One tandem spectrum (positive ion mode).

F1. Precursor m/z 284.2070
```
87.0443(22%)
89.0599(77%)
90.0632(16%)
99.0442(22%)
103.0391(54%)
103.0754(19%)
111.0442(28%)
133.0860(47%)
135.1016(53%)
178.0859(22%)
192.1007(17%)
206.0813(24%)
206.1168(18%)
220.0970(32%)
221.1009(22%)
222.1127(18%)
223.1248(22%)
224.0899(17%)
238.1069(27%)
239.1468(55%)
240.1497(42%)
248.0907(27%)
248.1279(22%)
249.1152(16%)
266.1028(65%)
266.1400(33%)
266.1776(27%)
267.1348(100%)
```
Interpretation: Ion formula C12H30NO6+; adduct and structure open. This scan alone may not settle the call. Eluted at 2.4 min.

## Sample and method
Source given for the study: Ocean Environmental Samples
Instrument: Q Exactive
Method: Q Exactive
Title: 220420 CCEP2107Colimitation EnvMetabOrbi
